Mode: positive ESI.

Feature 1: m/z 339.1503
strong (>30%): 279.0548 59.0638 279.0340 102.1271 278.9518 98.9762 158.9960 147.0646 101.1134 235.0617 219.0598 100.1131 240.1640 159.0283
Fragments with one fitting formula: 102.1271 C6H16N+, 100.1131 C6H14N+. No formula scored well. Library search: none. Retention 0.5 min.

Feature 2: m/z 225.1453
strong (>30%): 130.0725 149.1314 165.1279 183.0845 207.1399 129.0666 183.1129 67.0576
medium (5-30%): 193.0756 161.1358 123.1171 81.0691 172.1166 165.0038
No formula scored well. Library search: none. Retention 0.5 min.

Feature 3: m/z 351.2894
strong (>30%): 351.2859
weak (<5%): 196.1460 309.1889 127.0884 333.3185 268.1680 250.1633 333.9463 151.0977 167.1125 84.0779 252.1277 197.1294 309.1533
Best ion formula, uncertain: C20H40NaO3+. This ion alone may not settle the call. Retention 3.9 min.

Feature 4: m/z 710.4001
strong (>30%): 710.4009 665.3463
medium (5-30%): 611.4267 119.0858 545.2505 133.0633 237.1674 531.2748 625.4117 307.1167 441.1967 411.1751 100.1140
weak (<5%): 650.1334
Precursor loses C2H7N to 665.3463. Fragments with one fitting formula: 119.0858 C9H11+. No formula scored well. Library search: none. Retention 4.3 min.

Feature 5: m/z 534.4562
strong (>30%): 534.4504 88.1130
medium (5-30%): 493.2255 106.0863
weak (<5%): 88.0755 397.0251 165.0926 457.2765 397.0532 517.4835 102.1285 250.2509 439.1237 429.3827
Fragments with one fitting formula: 106.0863 C4H12NO2+, 102.1285 C6H16N+, 88.1130 C5H14N+, 88.0755 C4H10NO+. No formula scored well. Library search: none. Retention 5.3 min.

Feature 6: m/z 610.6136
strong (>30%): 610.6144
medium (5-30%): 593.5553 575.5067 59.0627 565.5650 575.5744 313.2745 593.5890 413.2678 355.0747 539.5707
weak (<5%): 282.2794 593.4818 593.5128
Precursor loses NH3 to 593.5890, H2O + NH3 to 575.5744. No formula scored well. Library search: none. Retention 8.0 min.

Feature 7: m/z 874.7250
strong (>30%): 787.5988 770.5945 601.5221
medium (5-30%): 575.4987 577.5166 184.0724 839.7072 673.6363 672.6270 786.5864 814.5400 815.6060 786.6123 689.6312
Best ion formula, uncertain: C50H101NO8P+. Retention 8.9 min.

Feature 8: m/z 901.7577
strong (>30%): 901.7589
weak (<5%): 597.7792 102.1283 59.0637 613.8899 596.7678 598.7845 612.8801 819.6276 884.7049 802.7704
Best ion formula, uncertain: C55H101N2O7+. This ion alone may not settle the call. Retention 9.7 min.

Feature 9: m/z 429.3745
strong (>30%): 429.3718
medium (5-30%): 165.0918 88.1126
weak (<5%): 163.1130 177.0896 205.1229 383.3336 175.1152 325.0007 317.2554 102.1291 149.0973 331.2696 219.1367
Best ion formula, uncertain: C29H49O2+. (p = 0.52). Retention 9.7 min.
Assigned peaks: 149.0973 C10H13O+; 163.1130 C11H15O+; 165.0918 C10H13O2+; 205.1229 C13H17O2+; 219.1367 C14H19O2+; 383.3336 C27H43O+ loss of C2H6O; 429.3718 precursor

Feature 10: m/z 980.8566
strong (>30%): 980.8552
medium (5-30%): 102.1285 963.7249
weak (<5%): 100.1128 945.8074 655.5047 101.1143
Fragments with one fitting formula: 102.1285 C6H16N+, 100.1128 C6H14N+. No formula scored well. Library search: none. Retention 10.1 min.

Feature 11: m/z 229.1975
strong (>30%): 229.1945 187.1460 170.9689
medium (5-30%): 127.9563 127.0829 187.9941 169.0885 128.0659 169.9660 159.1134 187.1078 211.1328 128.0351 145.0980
No formula scored well. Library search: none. Retention 10.9 min.

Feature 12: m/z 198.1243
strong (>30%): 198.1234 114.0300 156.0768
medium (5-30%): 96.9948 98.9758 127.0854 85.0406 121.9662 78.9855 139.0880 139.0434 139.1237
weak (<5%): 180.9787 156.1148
Best ion formula, uncertain: C9H16N3O2+. The call may need more than this one scan. (p = 0.70). Retention 12.2 min.
Assigned peaks: 85.0406 C3H5N2O+; 114.0300 C3H4N3O2+ loss of C6H12; 139.1237 C8H15N2+ loss of CHNO2; 156.0768 C6H10N3O2+ loss of C3H6; 198.1234 precursor

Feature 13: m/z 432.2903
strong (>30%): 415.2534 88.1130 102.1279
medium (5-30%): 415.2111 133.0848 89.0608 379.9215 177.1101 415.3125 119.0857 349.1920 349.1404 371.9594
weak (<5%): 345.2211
Fragments with one fitting formula: 119.0857 C9H11+, 102.1279 C6H16N+, 89.0608 C4H9O2+, 88.1130 C5H14N+. No formula scored well. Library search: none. Retention 13.5 min.

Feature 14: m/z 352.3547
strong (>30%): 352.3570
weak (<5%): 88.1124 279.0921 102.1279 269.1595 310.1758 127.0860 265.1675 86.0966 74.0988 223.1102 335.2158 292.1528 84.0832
Best ion formula, uncertain: C23H46NO+. Retention 14.3 min.

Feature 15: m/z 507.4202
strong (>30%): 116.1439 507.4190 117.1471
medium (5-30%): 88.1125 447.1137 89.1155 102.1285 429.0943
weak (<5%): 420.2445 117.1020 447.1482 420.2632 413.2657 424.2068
Fragments with one fitting formula: 116.1439 C7H18N+, 102.1285 C6H16N+, 88.1125 C5H14N+. No formula scored well. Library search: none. Retention 14.6 min.

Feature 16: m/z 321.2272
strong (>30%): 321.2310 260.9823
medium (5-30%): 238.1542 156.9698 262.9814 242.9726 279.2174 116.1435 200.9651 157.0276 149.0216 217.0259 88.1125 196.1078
Precursor loses C2H2O to 279.2174. Fragments with one fitting formula: 116.1435 C7H18N+, 88.1125 C5H14N+. No formula scored well. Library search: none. Retention 15.5 min.

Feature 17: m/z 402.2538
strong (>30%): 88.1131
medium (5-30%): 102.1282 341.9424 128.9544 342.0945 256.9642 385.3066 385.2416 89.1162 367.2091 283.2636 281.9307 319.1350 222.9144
Fragments with one fitting formula: 102.1282 C6H16N+, 88.1131 C5H14N+. No formula scored well. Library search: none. Retention 15.9 min.

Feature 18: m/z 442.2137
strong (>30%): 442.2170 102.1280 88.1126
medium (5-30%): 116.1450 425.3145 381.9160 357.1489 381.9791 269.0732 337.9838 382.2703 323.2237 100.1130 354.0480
Fragments with one fitting formula: 102.1280 C6H16N+, 100.1130 C6H14N+, 88.1126 C5H14N+. No formula scored well. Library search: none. Retention 17.6 min.

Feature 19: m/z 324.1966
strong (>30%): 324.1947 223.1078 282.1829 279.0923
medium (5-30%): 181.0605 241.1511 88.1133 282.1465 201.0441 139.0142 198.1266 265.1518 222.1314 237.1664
No formula scored well. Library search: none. Retention 18.0 min.

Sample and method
Sample origin: Homo sapiens
Run details: method: reversed-phase LC-MS, positive mode, QTOF; treatment: rest; clinical group: healthy control; material: plasma
Dataset: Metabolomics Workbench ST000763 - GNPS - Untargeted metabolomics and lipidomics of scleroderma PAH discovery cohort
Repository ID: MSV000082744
